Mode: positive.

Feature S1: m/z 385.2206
strong (>30%): 85.028 [C4H5O2+] 121.101 [C9H13+] 191.179 [C14H23+] 135.117 [C10H15+] 95.086 [C7H11+] 141.018 [C6H5O4+] 81.070 [C6H9+] 69.070 [C5H9+] 109.101 [C8H13+] 209.190 [C14H25O+] 107.085 [C8H11+] 67.055 [C5H7+] 93.070 [C7H9+] 163.148 [C12H19+]
medium (5-30%): 83.086 [C6H11+] 60.081 97.065 [C6H9O+] 97.101 [C7H13+] 79.054 [C6H7+] 149.133 [C11H17+] 123.116 [C9H15+] 385.221 [precursor]
Result: Best ion formula, uncertain: C20H33O7+. Estimated probability 0.53. Retention 285 s.

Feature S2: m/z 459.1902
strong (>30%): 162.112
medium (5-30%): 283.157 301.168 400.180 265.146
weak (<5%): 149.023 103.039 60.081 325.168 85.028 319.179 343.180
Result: Losses from the precursor: C6H8O6 to 283.157. Fragments with one fitting formula: 162.112 C7H16NO3+. Ranked ion formulas (unconfirmed): C19H31N4O7S+ 0.21; C27H27N2O5+ 0.15. Retention 286 s.

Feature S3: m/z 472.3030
strong (>30%): 472.303 [precursor]
medium (5-30%): 454.293 [C26H41NNaO4+] 295.188 [C15H28NaO4+] 114.066 95.085 [C7H11+] 296.190 81.070 [C6H9+] 279.232 [C18H31O2+] 121.101 [C9H13+]
weak (<5%): 123.117 [C9H15+] 295.220 93.070 [C7H9+] 109.101 [C8H13+] 67.055 [C5H7+] 161.132 [C12H17+] 133.101 [C10H13+] 301.119 135.117 [C10H15+] 69.070 [C5H9+] 149.133 [C11H17+] 83.085 [C6H11+] 173.133 [C13H17+]
Result: Best ion formula, uncertain: C26H43NNaO5+. Estimated probability 0.62. Retention 287 s.

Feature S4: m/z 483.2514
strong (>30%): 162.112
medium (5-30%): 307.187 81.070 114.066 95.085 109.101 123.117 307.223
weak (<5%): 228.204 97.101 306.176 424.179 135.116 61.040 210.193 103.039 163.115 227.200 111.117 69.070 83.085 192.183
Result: Fragments with one fitting formula: 162.112 C7H16NO3+, 123.117 C9H15+, 114.066 C4H8N3O+, 109.101 C8H13+, 95.085 C7H11+, 81.070 C6H9+. Retention 289 s.

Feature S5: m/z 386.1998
strong (>30%): 122.027 [C3H8NO2S+] 164.038 [C5H10NO3S+] 223.169 [C14H23O2+] 95.085 [C7H11+] 163.148 [C12H19+] 121.101 [C9H13+] 109.101 [C8H13+] 93.070 [C7H9+] 187.148 [C14H19+] 85.029 [C4H5O2+] 107.086 [C8H11+] 81.070 [C6H9+] 67.054 [C5H7+] 205.159 [C14H21O+] 149.096 [C10H13O+] 145.101 [C11H13+]
medium (5-30%): 130.050 [C5H8NO3+] 135.080 [C9H11O+] 123.117 [C9H15+] 133.101 [C10H13+] 79.054 [C6H7+] 146.027 [C5H8NO2S+]
Result: Best ion formula, uncertain: C19H32NO5S+. Estimated probability 0.57. Retention 292 s.

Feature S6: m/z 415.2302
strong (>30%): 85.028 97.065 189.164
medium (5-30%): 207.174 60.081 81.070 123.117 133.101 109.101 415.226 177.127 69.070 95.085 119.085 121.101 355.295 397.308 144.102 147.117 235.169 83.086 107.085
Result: Fragments with one fitting formula: 147.117 C11H15+, 144.102 C7H14NO2+, 133.101 C10H13+, 123.117 C9H15+, 121.101 C9H13+, 119.085 C9H11+, 109.101 C8H13+, 107.085 C8H11+, 97.065 C6H9O+, 95.085 C7H11+, 85.028 C4H5O2+, 83.086 C6H11+, 81.070 C6H9+, 69.070 C5H9+, 60.081 C3H10N+. Retention 292 s.

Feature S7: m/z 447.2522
strong (>30%): 400.252 95.086 [C7H11+] 81.070 [C6H9+] 181.104 [C11H17S+]
medium (5-30%): 133.065 [C9H9O+] 309.257 293.193 [C18H29OS+] 109.101 [C8H13+] 311.203 [C18H31O2S+] 279.231 [C18H31O2+] 67.055 [C5H7+] 122.027 [C3H8NO2S+] 145.101 [C11H13+] 123.117 [C9H15+] 382.242 83.086 [C6H11+] 107.085 [C8H11+] 88.039 [C3H6NO2+] 119.085 [C9H11+] 401.257 111.026 [C6H7S+] 355.264
Result: Ion C21H39N2O6S+, likely [M+H]+ of C21H38N2O6S; structure open. Estimated probability 0.77. Retention 294 s.
Structure candidates for C21H38N2O6S [M+H]+, most likely first: 10-cys-9-nitro-octadecenoic acid, CCCCCCC=CC(SCC(N)C(=O)O)C(CCCCCCCC(=O)O)[N+](=O)[O-]: 0.15 | 12-cys-9-nitro-octadecenoic acid, CCCCCCC(CC=C(CCCCCCCC(=O)O)[N+](=O)[O-])SCC(N)C(=O)O: 0.09 | 9-Cys-12-nitro-octadecenoic acid, CCCCCCC(=CCC(CCCCCCCC(=O)O)SCC(N)C(=O)O)[N+](=O)[O-]: 0.07 | 11-cys-12-nitro-octadecenoic acid, CCCCCCC(C(C=CCCCCCCCC(=O)O)SCC(N)C(=O)O)[N+](=O)[O-]: 0.05 | none of these: 0.64

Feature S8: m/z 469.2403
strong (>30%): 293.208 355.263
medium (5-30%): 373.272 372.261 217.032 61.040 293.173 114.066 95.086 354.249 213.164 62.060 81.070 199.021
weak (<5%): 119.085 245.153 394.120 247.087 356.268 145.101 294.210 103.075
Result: Best ion formula, uncertain: C22H38NaO9+. Retention 294 s.

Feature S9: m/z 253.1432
strong (>30%): 193.122 [C12H17O2+] 81.070 [C6H9+] 95.086 [C7H11+]
medium (5-30%): 83.022 69.070 [C5H9+] 133.101 [C10H13+] 161.132 [C12H17+] 147.117 [C11H15+] 109.101 [C8H13+] 119.085 [C9H11+] 151.075 [C9H11O2+] 123.117 [C9H15+] 235.169 67.055 [C5H7+] 83.085 [C6H11+] 179.143 [C12H19O+] 121.101 [C9H13+] 217.195 97.101 [C7H13+] 253.144 [precursor] 105.070 [C8H9+] 107.085 [C8H11+]
Result: Ion C14H21O4+, likely [M+H]+ of C14H20O4; structure open. Estimated probability 0.89. Retention 298 s.

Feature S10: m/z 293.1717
strong (>30%): 293.172 [precursor] 151.112 [C10H15O+]
medium (5-30%): 133.065 [C9H9O+] 95.085 [C7H11+] 93.070 [C7H9+] 275.199 133.101 [C10H13+] 109.101 [C8H13+] 119.085 [C9H11+] 67.054 [C5H7+] 81.070 [C6H9+]
weak (<5%): 257.151 99.043 [C5H7O2+] 123.117 [C9H15+] 91.054 [C7H7+] 114.067 79.054 [C6H7+] 105.070 [C8H9+] 249.258 124.157 231.137 61.040
Result: Tentatively the lipid FA 15:2;O2 (C15H26O4, [M+Na]+). Another ion of the same compound would help confirm this. Estimated probability 0.67. Retention 300 s.

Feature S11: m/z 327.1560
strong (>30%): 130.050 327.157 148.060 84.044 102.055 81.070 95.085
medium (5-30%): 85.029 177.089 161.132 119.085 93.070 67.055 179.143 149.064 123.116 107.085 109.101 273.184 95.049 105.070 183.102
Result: The ion is C18H24NaO4+. Another ion of the same compound would help confirm this. Much of the strong signal is not assigned to this ion. Retention 301 s.

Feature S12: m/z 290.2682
strong (>30%): 290.269 [precursor] 242.248 [C15H32NO+]
medium (5-30%): 74.060 [C3H8NO+] 122.081 [C4H12NO3+] 88.076 [C4H10NO+] 123.117 [C9H15+]
weak (<5%): 81.070 [C6H9+] 95.085 [C7H11+] 166.086 118.086 [C5H12NO2+] 57.070 [C4H9+] 58.066 [C3H8N+] 56.050 [C3H6N+] 107.085 [C8H11+] 93.070 [C7H9+] 240.807 120.081 173.134 84.960 179.143 71.086 147.116
Result: Ion C16H36NO3+, likely [M+H]+ of C16H35NO3; structure open. Class: Organonitrogen compounds. Estimated probability 0.85. Retention 302 s.
Structure candidates for C16H35NO3 [M+H]+, most likely first: N,N-bis(2-hydroxyethyl)dodecan-1-amine oxide, CCCCCCCCCCCC[N+]([O-])(CCO)CCO: 0.49 | none of these: 0.51

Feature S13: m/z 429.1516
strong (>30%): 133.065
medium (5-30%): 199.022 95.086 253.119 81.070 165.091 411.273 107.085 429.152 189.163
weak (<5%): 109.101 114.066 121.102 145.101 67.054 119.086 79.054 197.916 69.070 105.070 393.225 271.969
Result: Losses from the precursor: C6H8O6 to 253.119. Fragments with one fitting formula: 107.085 C8H11+, 95.086 C7H11+, 81.070 C6H9+. Ranked ion formulas (unconfirmed): C21H26NaO8+ 0.15. Retention 302 s.

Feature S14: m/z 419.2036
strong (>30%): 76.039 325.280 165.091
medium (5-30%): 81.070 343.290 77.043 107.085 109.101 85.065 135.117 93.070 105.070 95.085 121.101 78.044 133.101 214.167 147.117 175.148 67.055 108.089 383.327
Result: Fragments with one fitting formula: 165.091 C10H13O2+, 147.117 C11H15+, 135.117 C10H15+, 133.101 C10H13+, 121.101 C9H13+, 109.101 C8H13+, 107.085 C8H11+, 105.070 C8H9+, 95.085 C7H11+, 93.070 C7H9+, 85.065 C5H9O+, 81.070 C6H9+, 76.039 C2H6NO2+, 67.055 C5H7+. Retention 303 s.

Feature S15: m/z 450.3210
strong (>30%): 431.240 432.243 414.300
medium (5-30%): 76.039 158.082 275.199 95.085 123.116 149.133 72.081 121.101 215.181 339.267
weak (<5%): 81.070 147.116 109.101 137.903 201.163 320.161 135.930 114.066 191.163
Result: The ion is C26H44NO5+. Retention 304 s.

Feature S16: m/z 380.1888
strong (>30%): 119.086 [C9H11+]
medium (5-30%): 122.027 [C3H8NO2S+] 164.038 [C5H10NO3S+] 217.159 [C15H21O+] 76.022 [C2H6NS+] 118.032 [C4H8NOS+] 146.027 [C5H8NO2S+]
weak (<5%): 120.089
Result: Ion C20H30NO4S+, likely [M+H]+ of C20H29NO4S; structure open. Estimated probability 0.73. Retention 304 s.

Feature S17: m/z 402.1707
strong (>30%): 402.171 [precursor]
medium (5-30%): 239.140 [C15H20NaO+] 186.020 [C5H9NNaO3S+] 273.128 [C15H22NaOS+] 119.085 [C9H11+] 314.154 [C17H25NNaOS+] 95.085 [C7H11+]
weak (<5%): 81.070 [C6H9+] 152.031 [C5H7NNaO3+] 109.101 [C8H13+] 69.070 [C5H9+] 122.027 [C3H8NO2S+] 360.160 [C18H27NNaO3S+] 161.133 [C12H17+] 83.085 [C6H11+] 123.117 [C9H15+] 61.040 99.080 [C6H11O+] 300.920 164.036 137.133 [C10H17+] 135.019
Result: Ion C20H29NNaO4S+, likely [M+Na]+ of C20H29NO4S; structure open. Estimated probability 0.89. Retention 304 s.

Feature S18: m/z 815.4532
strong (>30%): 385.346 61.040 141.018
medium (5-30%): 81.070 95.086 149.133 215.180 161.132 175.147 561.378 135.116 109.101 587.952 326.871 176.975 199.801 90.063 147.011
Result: Fragments with one fitting formula: 149.133 C11H17+, 135.116 C10H15+, 109.101 C8H13+, 95.086 C7H11+, 81.070 C6H9+. Retention 308 s.

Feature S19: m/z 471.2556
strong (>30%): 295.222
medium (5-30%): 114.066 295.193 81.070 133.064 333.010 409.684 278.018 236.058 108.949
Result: Best ion formula, uncertain: C22H40NaO9+. Another ion of the same compound would help confirm this. Retention 309 s.

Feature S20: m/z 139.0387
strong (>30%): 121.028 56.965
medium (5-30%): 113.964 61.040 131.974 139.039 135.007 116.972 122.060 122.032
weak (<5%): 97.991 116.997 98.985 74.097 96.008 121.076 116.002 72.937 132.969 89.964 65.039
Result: Ion C7H7O3+, likely [M+H]+ of C7H6O3; structure open. Much of the strong signal is not assigned to this ion. Retention 312 s.

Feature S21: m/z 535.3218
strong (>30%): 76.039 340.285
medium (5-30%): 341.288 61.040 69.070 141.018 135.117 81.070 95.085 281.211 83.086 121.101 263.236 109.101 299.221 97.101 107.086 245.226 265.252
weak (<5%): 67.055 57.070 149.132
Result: Ranked ion formulas (unconfirmed): C25H47N2O10+ 0.50. Under C25H47N2O10+: assigned ions: 340.285 C20H38NO3+, 299.221 C17H31O4+, 281.211 C17H29O3+, 265.252 C18H33O+, 245.226 C18H29+, 141.018 C6H5O4+, 135.117 C10H15+, 121.101 C9H13+, 109.101 C8H13+, 107.086 C8H11+, 97.101 C7H13+, 95.085 C7H11+, 83.086 C6H11+, 81.070 C6H9+, 76.039 C2H6NO2+, 69.070 C5H9+, 67.055 C5H7+, 57.070 C4H9+. Retention 314 s.

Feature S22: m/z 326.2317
strong (>30%): 95.085 [C7H11+] 98.984 81.070 [C6H9+] 326.231 [precursor]
medium (5-30%): 121.101 [C9H13+] 109.101 [C8H13+] 69.070 [C5H9+] 93.070 [C7H9+] 182.118 [C10H16NO2+] 101.060 [C5H9O2+] 149.132 [C11H17+] 183.102 [C10H15O3+] 114.950 96.089 83.085 [C6H11+] 55.055 [C4H7+] 95.997 230.869 67.055 [C5H7+]
Result: Best ion formula, uncertain: C18H32NO4+. Another ion of the same compound would help confirm this. Estimated probability 0.66. Retention 315 s.

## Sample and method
Organism: Homo sapiens
Mass spectrometer: Q Exactive
Run details: method: C18 RP-UHPLC, positive mode, Q Exactive; material: urine
Data set: IIN - Seed Urine Data
Keywords: Urine, Diabetes, Human
MassIVE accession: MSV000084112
